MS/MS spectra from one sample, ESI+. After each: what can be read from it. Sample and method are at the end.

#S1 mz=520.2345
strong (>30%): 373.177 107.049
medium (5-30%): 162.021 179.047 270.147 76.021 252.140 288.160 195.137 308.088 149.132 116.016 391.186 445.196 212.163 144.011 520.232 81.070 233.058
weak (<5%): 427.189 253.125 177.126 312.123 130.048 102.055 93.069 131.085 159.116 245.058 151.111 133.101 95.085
Low-mass fragments fit 149.132 C11H17+, 107.049 C7H7O+, 81.070 C6H9+. Observed at 2.9 min.

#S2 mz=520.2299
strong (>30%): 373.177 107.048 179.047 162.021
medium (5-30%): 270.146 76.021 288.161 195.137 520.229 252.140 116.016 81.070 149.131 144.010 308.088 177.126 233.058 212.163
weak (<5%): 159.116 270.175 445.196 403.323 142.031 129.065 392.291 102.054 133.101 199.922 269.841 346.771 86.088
Ion C22H38N3O9S+, likely [M+H]+ of C22H37N3O9S; structure open. Likely class: Carboxylic acids and derivatives. Observed at 2.9 min.
Peak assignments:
  76.021 = C2H6NS+
  81.070 = C6H9+
  107.048 = C7H7O+
  116.016 = C4H6NOS+
  144.010 = C5H6NO2S+
  149.131 = C11H17+
  159.116 = C12H15+
  162.021 = C5H8NO3S+
  177.126 = C12H17O+
  195.137 = C12H19O2+
  212.163 = C12H22NO2+
  252.140 = C14H22NOS+
  288.161 = C14H26NO3S+
  373.177 = C17H29N2O5S+
  445.196 = C20H33N2O7S+ (loss of C2H5NO2)
  520.229 = precursor

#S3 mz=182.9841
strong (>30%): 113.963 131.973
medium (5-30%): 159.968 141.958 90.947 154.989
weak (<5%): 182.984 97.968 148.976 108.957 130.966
Likely inorganic or metal-containing ion. Observed at 2.9 min.

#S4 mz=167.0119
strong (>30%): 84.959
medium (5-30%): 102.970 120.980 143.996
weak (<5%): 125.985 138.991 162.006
Likely inorganic or metal-containing ion. Observed at 2.9 min.

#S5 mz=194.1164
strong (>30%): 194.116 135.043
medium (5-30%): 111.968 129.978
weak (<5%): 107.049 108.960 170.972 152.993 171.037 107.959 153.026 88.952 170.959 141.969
Ion formula C11H16NO2+; adduct and structure open. This scan alone may not settle the call. Observed at 3.0 min.
Peak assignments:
  107.049 = C7H7O+ (loss of C4H9NO)
  135.043 = C8H7O2+ (loss of C3H9N)
  194.116 = precursor
Structure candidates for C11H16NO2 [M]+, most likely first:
  (4-carboxyphenyl)methyl-trimethylazanium, C[N+](C)(C)Cc1ccc(C(=O)O)cc1, p=33%
  none of these, p=67%

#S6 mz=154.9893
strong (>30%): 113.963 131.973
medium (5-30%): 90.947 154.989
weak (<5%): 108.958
Likely inorganic or metal-containing ion. Observed at 3.0 min.

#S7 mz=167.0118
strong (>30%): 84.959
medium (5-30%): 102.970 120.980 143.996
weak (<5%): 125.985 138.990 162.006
Likely inorganic or metal-containing ion. Observed at 3.0 min.

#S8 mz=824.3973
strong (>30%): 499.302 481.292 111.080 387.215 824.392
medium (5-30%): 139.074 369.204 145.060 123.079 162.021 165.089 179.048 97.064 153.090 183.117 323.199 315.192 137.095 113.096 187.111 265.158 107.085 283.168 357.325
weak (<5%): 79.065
Ion formula probably C40H62N3O13S+. Observed at 3.1 min.
Peak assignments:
  97.064 = C6H9O+
  107.085 = C8H11+
  111.080 = C7H11O+
  113.096 = C7H13O+
  123.079 = C8H11O+
  137.095 = C9H13O+
  139.074 = C8H11O2+
  145.060 = C5H9N2O3+
  153.090 = C9H13O2+
  162.021 = C5H8NO3S+
  165.089 = C10H13O2+
  183.117 = C14H15+
  187.111 = C13H15O+
  357.325 = C24H41N2+
  824.392 = precursor

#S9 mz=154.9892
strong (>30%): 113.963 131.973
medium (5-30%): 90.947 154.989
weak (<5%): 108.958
Likely inorganic or metal-containing ion. Observed at 3.1 min.

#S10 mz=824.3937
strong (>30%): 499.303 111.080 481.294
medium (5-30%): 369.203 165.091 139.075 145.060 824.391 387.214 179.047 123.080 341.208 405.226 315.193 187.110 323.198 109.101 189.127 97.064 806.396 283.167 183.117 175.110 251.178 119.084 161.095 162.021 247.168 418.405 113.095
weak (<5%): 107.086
Ion formula probably C40H62N3O13S+. Observed at 3.1 min.
Peak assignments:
  97.064 = C6H9O+
  109.101 = C8H13+
  111.080 = C7H11O+
  113.095 = C7H13O+
  119.084 = C9H11+
  123.080 = C8H11O+
  139.075 = C8H11O2+
  145.060 = C5H9N2O3+
  161.095 = C11H13O+
  162.021 = C5H8NO3S+
  165.091 = C10H13O2+
  175.110 = C12H15O+
  183.117 = C14H15+
  187.110 = C13H15O+
  189.127 = C13H17O+
  247.168 = C16H23O2+
  315.193 = C20H27O3+
  341.208 = C14H33N2O5S+
  405.226 = C23H33O6+
  824.391 = precursor

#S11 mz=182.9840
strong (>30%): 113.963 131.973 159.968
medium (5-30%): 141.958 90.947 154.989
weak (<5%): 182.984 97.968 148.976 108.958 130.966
Likely inorganic or metal-containing ion. Observed at 3.1 min.

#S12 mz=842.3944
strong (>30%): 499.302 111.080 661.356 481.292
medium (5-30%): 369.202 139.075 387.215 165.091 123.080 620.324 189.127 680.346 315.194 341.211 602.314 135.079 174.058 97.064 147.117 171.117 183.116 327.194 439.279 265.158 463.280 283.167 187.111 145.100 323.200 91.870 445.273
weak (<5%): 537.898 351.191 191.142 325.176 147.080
Ion formula probably C41H64NO15S+. Observed at 3.1 min.
Peak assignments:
  97.064 = C6H9O+
  111.080 = C7H11O+
  123.080 = C8H11O+
  135.079 = C9H11O+
  139.075 = C8H11O2+
  145.100 = C11H13+
  147.080 = C10H11O+
  147.117 = C11H15+
  165.091 = C10H13O2+
  174.058 = C7H12NO2S+
  183.116 = C14H15+
  187.111 = C13H15O+
  189.127 = C13H17O+
  191.142 = C13H19O+
  265.158 = C19H21O+
  283.167 = C19H23O2+
  315.194 = C20H27O3+
  327.194 = C21H27O3+
  387.215 = C23H31O5+
  445.273 = C27H41O3S+
  463.280 = C30H39O4+
  481.292 = C30H41O5+
  499.302 = C30H43O6+
  602.314 = C29H48NO12+
  620.324 = C29H50NO13+

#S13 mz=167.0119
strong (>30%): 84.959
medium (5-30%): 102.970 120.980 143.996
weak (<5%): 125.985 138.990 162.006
Likely inorganic or metal-containing ion. Observed at 3.1 min.

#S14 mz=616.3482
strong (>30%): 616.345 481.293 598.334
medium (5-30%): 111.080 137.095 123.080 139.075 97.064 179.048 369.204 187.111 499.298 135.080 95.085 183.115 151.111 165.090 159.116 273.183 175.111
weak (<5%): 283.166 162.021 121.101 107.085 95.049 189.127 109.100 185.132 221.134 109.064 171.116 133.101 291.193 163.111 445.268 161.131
Low-mass fragments fit 171.116 C13H15+, 163.111 C11H15O+, 161.131 C12H17+, 159.116 C12H15+, 151.111 C10H15O+, 139.075 C8H11O2+, 137.095 C9H13O+, 135.080 C9H11O+, 133.101 C10H13+, 123.080 C8H11O+, 121.101 C9H13+, 111.080 C7H11O+, 109.100 C8H13+, 109.064 C7H9O+, 107.085 C8H11+, 97.064 C6H9O+, 95.085 C7H11+, 95.049 C6H7O+. Observed at 3.2 min.

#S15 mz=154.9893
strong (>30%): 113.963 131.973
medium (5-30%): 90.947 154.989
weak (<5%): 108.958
Likely inorganic or metal-containing ion. Observed at 3.2 min.

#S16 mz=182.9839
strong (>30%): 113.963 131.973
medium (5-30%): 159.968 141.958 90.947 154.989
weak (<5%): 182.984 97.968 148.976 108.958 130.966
Likely inorganic or metal-containing ion. Observed at 3.2 min.

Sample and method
Sample origin: Cucumis melo
Instrument: Q Exactive
Preparation in this study: Radicles extracted with methanol; C18 UHPLC (Kinetex 50x2 mm) with water/acetonitrile + 0.1% formic acid gradient; Q-Exactive positive-mode data-dependent MS/MS.
Material: seed radicle
Treatment: TasA
Title: Bacterized roots 3 (missing samples)
